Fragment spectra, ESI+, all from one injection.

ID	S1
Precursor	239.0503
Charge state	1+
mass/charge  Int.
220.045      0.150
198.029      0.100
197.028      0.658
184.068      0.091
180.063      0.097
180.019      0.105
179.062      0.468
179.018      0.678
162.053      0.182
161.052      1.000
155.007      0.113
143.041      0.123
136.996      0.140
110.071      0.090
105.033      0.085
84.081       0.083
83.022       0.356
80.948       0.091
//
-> Unknown. Observed at 18 s.

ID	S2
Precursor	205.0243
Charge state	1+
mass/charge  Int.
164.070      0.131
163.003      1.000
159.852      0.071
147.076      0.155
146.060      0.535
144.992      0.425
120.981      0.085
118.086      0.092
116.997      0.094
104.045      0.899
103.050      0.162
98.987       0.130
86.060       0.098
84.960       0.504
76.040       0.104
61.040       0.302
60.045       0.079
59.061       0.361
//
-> Probably not a sample metabolite as such: calcium adduct ion, CaC3H9N4O4+. Confidence 0.54. Observed at 6 s.

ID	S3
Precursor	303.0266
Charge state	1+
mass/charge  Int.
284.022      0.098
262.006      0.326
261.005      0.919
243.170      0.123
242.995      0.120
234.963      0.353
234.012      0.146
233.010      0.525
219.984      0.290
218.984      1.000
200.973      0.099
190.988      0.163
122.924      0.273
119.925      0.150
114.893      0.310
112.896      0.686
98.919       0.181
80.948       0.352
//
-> Mass differences fit C5H8 to 234.963. Observed at 15 s.

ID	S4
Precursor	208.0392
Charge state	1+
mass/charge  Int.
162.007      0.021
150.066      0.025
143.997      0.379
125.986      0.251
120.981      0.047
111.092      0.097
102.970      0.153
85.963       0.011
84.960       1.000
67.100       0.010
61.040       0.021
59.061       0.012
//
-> Probably not a sample metabolite as such: calcium adduct ion, CaC7H10N3O2+. Confidence 0.60. Observed at 7 s.

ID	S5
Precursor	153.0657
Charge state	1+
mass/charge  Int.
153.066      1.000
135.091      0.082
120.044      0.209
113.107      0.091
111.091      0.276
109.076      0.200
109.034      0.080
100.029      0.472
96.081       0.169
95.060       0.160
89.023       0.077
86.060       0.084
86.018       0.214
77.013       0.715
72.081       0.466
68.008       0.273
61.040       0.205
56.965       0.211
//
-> Ion C7H9N2O2+, likely [M+H]+ of C7H8N2O2; structure open. Observed at 5 s.

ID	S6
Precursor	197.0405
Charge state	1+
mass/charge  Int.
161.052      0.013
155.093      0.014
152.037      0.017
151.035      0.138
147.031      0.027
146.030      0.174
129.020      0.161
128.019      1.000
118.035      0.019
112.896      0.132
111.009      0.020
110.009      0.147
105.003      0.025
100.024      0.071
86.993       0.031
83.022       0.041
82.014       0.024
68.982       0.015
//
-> Probably not a sample metabolite as such: magnesium adduct ion, MgC6H9N2O4+. Confidence 0.82. Observed at 15 s.

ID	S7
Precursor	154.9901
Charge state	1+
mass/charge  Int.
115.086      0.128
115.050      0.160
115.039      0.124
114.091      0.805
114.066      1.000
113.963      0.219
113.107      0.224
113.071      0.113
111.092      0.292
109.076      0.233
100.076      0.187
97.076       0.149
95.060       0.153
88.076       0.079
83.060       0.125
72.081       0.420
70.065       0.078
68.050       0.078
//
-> Probably not a sample metabolite as such: iron adduct ion, FeC4H7N2O+. This scan alone may not settle the call. Confidence 0.90. Observed at 7 s.

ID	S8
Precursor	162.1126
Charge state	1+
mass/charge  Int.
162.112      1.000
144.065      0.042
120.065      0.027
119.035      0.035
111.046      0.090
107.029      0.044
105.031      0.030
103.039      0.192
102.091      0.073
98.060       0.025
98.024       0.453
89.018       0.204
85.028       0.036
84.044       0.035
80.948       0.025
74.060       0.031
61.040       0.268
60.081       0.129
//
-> Composition C7H16NO3+; not identified further. Observed at 18 s.

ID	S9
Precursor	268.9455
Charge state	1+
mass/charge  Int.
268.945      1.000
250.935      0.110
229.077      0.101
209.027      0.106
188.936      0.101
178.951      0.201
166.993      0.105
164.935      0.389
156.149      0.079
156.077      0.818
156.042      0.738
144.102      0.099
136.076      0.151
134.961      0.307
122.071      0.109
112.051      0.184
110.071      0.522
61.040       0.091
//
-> Mass differences fit H2O to 250.935. Observed at 18 s.

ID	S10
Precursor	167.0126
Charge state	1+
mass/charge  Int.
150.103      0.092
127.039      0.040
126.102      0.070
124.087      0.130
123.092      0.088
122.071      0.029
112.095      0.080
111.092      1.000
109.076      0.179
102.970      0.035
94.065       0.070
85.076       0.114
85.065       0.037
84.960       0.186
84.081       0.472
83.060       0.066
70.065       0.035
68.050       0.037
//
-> Unassigned. Observed at 4 s.

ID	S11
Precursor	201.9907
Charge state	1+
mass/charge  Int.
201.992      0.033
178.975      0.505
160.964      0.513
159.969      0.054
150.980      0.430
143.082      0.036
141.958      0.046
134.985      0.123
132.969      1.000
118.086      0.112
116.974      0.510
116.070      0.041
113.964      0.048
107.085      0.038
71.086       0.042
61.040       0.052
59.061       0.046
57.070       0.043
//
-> Reads as inorganic or metal-containing ion. Confidence 0.80. Observed at 3 s.

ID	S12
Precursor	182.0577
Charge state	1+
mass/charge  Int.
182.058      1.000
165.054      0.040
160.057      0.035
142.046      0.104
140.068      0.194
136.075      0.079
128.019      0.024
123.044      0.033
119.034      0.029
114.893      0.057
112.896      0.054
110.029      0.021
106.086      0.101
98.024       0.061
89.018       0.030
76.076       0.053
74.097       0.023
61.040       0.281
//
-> By mass alone: 123.044 C7H7O2+, 106.086 C4H12NO2+, 98.024 C4H4NO2+, 76.076 C3H10NO+, 74.097 C4H12N+. Observed at 18 s.

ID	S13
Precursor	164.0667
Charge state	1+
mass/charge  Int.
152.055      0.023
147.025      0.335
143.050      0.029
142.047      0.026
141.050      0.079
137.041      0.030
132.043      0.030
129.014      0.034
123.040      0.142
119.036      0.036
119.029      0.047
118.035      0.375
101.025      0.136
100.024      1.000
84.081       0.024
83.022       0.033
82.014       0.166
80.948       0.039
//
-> Probably not a sample metabolite as such: magnesium adduct ion, MgC6H10N3O+. Confidence 0.87. Observed at 15 s.

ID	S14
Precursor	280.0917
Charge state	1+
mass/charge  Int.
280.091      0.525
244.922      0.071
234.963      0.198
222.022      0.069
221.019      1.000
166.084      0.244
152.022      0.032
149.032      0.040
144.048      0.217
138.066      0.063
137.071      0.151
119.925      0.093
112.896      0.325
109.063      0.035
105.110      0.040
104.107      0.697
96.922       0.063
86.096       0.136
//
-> Tentatively Glycero-3-phosphocholine, C[N+](C)(C)CCOP(=O)([O-])OCC(O)CO (C8H20NO6P, [M+Na]+). Class: Glycerophospholipids. Confidence 0.58. Observed at 17 s.
Annotated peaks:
86.096 = C5H12N+
104.107 = C5H14NO+
221.019 = C5H11NaO6P+
280.091 = precursor
Possible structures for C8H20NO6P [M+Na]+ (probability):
Glycero-3-phosphocholine, C[N+](C)(C)CCOP(=O)([O-])OCC(O)CO: 0.58
beta-glycerylphosphocholine, C[N+](C)(C)CCOP(=O)([O-])OC(CO)CO: 0.07
something else: 0.35

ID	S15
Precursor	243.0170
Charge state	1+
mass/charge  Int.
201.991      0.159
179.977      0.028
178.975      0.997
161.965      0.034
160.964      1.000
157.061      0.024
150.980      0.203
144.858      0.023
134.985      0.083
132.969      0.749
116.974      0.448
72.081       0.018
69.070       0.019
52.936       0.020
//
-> Reads as inorganic or metal-containing ion. Confidence 0.80. Observed at 4 s.

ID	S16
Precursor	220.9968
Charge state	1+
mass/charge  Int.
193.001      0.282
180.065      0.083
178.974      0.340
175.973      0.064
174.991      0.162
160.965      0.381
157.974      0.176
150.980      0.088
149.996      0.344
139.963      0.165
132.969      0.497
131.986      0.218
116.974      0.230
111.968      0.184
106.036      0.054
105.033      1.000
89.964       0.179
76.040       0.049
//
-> Probably not a sample metabolite as such: iron adduct ion, FeC3H9N4O4+. Confidence 0.84. Observed at 4 s.

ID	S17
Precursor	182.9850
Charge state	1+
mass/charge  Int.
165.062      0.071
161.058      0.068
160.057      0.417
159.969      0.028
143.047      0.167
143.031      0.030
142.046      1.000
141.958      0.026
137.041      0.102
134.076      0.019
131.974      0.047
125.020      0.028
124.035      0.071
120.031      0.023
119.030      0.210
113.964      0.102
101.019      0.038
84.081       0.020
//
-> Reads as inorganic or metal-containing ion. This scan alone may not settle the call. Confidence 0.78. Observed at 14 s.

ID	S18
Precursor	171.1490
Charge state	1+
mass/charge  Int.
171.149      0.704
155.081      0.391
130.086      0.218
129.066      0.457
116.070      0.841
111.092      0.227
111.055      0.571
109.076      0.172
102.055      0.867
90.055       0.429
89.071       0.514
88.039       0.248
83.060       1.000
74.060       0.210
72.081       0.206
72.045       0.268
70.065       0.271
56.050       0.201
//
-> Composition C9H19N2O+; not identified further. This scan alone may not settle the call. Observed at 8 s.

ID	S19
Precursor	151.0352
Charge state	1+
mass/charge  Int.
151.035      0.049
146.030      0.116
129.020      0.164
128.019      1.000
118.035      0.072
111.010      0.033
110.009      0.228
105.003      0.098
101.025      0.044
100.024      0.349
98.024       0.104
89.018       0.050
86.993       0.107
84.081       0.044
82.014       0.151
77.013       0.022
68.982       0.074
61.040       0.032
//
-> Probably not a sample metabolite as such: magnesium adduct ion, MgC5H7N2O2+. Confidence 0.79. Observed at 14 s.

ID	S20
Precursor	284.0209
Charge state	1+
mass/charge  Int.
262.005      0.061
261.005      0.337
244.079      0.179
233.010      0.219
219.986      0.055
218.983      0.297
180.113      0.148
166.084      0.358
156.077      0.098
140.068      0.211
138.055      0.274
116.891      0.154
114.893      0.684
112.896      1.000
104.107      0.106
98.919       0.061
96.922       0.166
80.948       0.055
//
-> By mass alone: 138.055 C7H8NO2+. Observed at 16 s.

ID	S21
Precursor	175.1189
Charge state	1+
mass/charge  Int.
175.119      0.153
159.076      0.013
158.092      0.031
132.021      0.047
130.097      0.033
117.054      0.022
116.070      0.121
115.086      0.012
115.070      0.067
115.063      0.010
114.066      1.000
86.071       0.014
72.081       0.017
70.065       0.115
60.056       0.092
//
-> Likely Arginine, NC(N)=NCCCC(N)C(=O)O (C6H14N4O2, [M+H]+). Confidence 0.87. Observed at 18 s.
Annotated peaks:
70.065 = C4H8N+
114.066 = C4H8N3O+
116.070 = C5H10NO2+ from *CCCC(N)C(=O)O
175.119 = precursor
Possible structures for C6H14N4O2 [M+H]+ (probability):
Arginine, NC(N)=NCCCC(N)C(=O)O: 0.87
something else: 0.13

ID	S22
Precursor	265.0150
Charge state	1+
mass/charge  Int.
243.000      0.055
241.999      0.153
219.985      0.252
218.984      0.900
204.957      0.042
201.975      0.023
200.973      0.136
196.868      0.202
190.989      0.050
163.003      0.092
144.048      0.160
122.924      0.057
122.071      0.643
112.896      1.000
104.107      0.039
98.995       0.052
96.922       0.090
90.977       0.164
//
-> Reads as inorganic or metal-containing ion. This scan alone may not settle the call. Confidence 0.78. Observed at 15 s.

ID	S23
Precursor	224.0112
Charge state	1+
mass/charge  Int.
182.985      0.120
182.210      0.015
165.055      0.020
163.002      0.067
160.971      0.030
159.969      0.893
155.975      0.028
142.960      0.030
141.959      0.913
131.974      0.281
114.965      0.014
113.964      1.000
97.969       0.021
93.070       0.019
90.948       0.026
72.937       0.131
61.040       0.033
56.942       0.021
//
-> Reads as inorganic or metal-containing ion. Confidence 0.80. Observed at 5 s.

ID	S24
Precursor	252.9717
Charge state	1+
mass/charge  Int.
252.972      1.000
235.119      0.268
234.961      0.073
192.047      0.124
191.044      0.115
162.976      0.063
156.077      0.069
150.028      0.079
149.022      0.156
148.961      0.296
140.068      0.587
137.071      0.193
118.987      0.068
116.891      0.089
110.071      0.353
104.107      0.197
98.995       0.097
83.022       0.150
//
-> Mass differences fit H2O to 234.961. Observed at 17 s.

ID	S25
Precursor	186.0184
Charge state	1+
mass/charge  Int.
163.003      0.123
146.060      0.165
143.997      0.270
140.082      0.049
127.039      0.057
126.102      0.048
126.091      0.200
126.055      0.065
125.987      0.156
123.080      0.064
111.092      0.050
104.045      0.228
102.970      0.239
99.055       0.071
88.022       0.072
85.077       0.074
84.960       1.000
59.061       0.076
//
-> Probably not a sample metabolite as such: calcium adduct ion, CaC4H8N3O3+. Confidence 0.56. Observed at 4 s.

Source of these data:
Species: Rattus norvegicus
Mass spectrometer: Q Exactive
Preparation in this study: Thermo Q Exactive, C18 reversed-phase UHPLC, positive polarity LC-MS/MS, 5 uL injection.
Material: urine
Method: C18 RP-UHPLC, Q Exactive, positive mode
Keywords: Urine, Plasma, metabolomics
Repository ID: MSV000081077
